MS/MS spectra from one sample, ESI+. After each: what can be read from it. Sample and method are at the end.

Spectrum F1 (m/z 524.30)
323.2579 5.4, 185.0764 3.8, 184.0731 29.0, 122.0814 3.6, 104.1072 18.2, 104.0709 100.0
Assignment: Fragments with one fitting formula: 104.1072 C5H14NO+, 104.0709 C4H10NO2+. tR 13.9 min.

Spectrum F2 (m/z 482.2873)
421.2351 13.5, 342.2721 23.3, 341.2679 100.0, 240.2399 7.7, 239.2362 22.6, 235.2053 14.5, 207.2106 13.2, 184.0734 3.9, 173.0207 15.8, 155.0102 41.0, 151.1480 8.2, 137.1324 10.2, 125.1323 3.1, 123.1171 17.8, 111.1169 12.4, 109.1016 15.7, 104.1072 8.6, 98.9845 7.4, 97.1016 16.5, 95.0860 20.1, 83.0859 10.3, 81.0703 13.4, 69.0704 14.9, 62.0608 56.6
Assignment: Fragments with one fitting formula: 151.1480 C11H19+, 137.1324 C10H17+, 123.1171 C9H15+, 111.1169 C8H15+, 109.1016 C8H13+, 104.1072 C5H14NO+, 97.1016 C7H13+, 95.0860 C7H11+, 83.0859 C6H11+, 81.0703 C6H9+, 69.0704 C5H9+, 62.0608 C2H8NO+. tR 13.9 min.

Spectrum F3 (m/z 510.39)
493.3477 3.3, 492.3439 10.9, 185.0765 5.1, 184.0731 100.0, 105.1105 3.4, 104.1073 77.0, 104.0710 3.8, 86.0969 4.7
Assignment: Fragments with one fitting formula: 104.1073 C5H14NO+. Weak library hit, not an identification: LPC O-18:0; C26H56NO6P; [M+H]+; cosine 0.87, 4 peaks. tR 13.9 min.

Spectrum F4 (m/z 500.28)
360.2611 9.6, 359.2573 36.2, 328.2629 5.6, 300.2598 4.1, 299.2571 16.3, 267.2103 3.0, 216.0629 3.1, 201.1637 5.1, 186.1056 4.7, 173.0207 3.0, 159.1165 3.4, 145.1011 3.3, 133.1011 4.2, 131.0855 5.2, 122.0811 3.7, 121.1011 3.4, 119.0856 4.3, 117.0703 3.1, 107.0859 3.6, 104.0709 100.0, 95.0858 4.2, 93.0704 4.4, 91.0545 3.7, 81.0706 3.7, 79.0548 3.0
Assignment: Fragments with one fitting formula: 131.0855 C10H11+, 104.0709 C4H10NO2+. tR 14.0 min.

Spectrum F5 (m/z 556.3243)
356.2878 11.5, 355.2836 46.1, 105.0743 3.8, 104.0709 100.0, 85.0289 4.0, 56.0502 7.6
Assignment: Fragments with one fitting formula: 104.0709 C4H10NO2+, 56.0502 C3H6N+. tR 14.0 min.

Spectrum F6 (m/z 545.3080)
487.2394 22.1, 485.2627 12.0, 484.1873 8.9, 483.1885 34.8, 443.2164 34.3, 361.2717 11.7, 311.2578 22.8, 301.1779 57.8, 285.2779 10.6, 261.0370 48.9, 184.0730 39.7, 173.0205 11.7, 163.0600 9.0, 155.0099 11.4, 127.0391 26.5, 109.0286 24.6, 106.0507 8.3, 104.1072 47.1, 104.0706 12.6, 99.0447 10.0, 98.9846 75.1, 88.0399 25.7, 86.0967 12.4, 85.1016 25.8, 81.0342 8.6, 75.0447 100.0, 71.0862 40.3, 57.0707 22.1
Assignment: Fragments with one fitting formula: 127.0391 C6H7O3+, 109.0286 C6H5O2+, 106.0507 C3H8NO3+, 104.1072 C5H14NO+, 104.0706 C4H10NO2+, 99.0447 C5H7O2+, 88.0399 C3H6NO2+, 86.0967 C5H12N+, 85.1016 C6H13+, 81.0342 C5H5O+, 75.0447 C3H7O2+, 71.0862 C5H11+, 57.0707 C4H9+. tR 14.0 min.

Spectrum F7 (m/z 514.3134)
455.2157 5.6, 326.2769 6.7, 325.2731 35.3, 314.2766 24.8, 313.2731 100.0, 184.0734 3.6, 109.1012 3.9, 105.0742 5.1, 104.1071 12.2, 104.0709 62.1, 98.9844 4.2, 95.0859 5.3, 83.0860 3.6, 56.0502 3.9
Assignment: Fragments with one fitting formula: 104.1071 C5H14NO+, 104.0709 C4H10NO2+, 95.0859 C7H11+. tR 14.1 min.

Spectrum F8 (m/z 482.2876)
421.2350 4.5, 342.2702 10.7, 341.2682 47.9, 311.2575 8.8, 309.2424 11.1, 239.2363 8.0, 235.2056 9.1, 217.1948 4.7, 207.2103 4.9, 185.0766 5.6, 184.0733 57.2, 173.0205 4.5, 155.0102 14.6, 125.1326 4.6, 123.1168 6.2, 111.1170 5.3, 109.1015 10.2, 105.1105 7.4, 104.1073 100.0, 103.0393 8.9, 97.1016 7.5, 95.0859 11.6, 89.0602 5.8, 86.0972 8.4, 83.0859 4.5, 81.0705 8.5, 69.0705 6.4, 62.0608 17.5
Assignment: Fragments with one fitting formula: 123.1168 C9H15+, 111.1170 C8H15+, 109.1015 C8H13+, 104.1073 C5H14NO+, 103.0393 C4H7O3+, 97.1016 C7H13+, 95.0859 C7H11+, 89.0602 C4H9O2+, 86.0972 C5H12N+, 81.0705 C6H9+, 69.0705 C5H9+, 62.0608 C2H8NO+. tR 14.1 min.

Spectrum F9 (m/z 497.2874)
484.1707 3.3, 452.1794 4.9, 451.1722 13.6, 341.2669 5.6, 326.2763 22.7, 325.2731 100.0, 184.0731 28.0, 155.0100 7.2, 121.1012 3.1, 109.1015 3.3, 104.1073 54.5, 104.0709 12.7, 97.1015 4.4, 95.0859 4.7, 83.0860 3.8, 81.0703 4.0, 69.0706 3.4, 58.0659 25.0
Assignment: Fragments with one fitting formula: 104.1073 C5H14NO+, 104.0709 C4H10NO2+, 58.0659 C3H8N+. tR 14.1 min.

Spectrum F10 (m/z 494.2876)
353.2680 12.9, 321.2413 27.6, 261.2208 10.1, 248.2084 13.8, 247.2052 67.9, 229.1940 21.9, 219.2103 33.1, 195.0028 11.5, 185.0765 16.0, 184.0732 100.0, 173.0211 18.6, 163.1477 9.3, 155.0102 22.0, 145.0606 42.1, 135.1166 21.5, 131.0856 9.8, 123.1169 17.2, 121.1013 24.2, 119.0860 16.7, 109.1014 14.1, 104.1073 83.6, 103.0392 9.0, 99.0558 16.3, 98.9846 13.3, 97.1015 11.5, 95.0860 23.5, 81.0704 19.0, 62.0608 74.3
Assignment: Fragments with one fitting formula: 145.0606 C5H9N2O3+, 135.1166 C10H15+, 131.0856 C10H11+, 123.1169 C9H15+, 121.1013 C9H13+, 119.0860 C9H11+, 109.1014 C8H13+, 104.1073 C5H14NO+, 103.0392 C4H7O3+, 99.0558 C4H7N2O+, 97.1015 C7H13+, 95.0860 C7H11+, 81.0704 C6H9+, 62.0608 C2H8NO+. tR 14.1 min.

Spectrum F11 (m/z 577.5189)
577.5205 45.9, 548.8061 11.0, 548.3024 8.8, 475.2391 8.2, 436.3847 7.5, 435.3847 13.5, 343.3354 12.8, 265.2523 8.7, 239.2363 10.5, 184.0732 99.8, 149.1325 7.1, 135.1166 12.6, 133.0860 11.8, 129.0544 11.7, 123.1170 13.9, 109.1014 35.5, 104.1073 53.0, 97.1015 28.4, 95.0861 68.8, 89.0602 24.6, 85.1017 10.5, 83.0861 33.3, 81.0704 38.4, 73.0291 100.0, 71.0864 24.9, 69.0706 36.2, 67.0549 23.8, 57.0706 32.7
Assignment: Fragments with one fitting formula: 149.1325 C11H17+, 133.0860 C6H13O3+, 123.1170 C9H15+, 109.1014 C8H13+, 104.1073 C5H14NO+, 97.1015 C7H13+, 95.0861 C7H11+, 89.0602 C4H9O2+, 85.1017 C6H13+, 83.0861 C6H11+, 81.0704 C6H9+, 73.0291 C3H5O2+, 71.0864 C5H11+, 69.0706 C5H9+, 67.0549 C5H7+, 57.0706 C4H9+. tR 14.1 min.

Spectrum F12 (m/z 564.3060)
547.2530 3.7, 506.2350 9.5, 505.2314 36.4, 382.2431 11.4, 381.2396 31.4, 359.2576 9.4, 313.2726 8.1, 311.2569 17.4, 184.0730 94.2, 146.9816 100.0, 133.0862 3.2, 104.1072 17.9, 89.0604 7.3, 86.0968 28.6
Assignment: Fragments with one fitting formula: 104.1072 C5H14NO+, 89.0604 C4H9O2+, 86.0968 C5H12N+. tR 14.2 min.

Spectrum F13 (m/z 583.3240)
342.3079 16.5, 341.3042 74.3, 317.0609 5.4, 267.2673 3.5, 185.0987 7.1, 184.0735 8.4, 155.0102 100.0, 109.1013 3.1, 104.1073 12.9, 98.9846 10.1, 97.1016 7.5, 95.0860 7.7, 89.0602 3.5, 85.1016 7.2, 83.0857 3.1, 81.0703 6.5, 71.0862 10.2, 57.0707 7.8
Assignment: Fragments with one fitting formula: 104.1073 C5H14NO+, 97.1016 C7H13+, 95.0860 C7H11+, 85.1016 C6H13+, 81.0703 C6H9+, 71.0862 C5H11+, 57.0707 C4H9+. tR 14.2 min.

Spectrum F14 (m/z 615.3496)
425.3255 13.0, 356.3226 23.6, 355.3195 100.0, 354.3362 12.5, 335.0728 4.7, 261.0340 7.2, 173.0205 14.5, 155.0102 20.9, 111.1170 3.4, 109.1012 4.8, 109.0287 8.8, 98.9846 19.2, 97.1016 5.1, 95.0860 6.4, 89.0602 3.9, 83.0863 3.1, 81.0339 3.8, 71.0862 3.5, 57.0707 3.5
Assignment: Fragments with one fitting formula: 109.0287 C6H5O2+, 97.1016 C7H13+, 95.0860 C7H11+. tR 14.2 min.

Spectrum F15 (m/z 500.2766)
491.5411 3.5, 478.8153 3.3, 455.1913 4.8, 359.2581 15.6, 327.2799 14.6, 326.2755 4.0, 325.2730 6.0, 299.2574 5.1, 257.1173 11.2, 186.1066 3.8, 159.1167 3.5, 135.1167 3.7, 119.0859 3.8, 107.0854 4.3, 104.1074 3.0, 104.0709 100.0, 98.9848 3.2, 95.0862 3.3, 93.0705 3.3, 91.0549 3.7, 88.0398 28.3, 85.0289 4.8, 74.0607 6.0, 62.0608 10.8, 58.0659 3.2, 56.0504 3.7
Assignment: Fragments with one fitting formula: 104.0709 C4H10NO2+, 88.0398 C3H6NO2+, 74.0607 C3H8NO+, 62.0608 C2H8NO+. tR 14.2 min.

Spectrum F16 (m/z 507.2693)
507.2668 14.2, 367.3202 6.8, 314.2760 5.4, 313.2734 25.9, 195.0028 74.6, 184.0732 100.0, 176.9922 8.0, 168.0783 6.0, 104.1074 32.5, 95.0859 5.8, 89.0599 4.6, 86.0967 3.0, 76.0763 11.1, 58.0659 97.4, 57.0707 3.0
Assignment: Fragments with one fitting formula: 104.1074 C5H14NO+, 95.0859 C7H11+, 76.0763 C3H10NO+, 58.0659 C3H8N+. tR 14.3 min.

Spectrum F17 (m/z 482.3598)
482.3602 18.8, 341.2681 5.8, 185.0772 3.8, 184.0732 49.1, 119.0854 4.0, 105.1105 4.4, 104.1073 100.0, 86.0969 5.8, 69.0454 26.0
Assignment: Fragments with one fitting formula: 104.1073 C5H14NO+, 86.0969 C5H12N+, 69.0454 C3H5N2+. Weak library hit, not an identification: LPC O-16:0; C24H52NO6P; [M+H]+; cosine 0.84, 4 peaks. tR 14.3 min.

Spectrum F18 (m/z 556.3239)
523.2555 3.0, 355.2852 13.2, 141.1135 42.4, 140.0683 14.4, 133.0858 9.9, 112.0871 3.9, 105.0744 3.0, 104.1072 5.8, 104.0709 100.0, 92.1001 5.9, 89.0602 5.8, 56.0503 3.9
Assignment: Fragments with one fitting formula: 141.1135 C6H13N4+, 104.1072 C5H14NO+, 104.0709 C4H10NO2+, 89.0602 C4H9O2+. tR 14.4 min.

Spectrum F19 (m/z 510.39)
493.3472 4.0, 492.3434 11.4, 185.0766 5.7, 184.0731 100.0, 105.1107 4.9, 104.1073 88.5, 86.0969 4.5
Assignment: Fragments with one fitting formula: 104.1073 C5H14NO+. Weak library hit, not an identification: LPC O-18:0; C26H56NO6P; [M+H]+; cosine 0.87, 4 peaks. tR 14.5 min.

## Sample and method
Organism or sample type: Theonella swinhoei
MS platform: Q Exactive
Preparation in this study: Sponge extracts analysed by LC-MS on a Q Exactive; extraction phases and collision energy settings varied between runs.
Study: Theonella swinhoei (white chemotype)
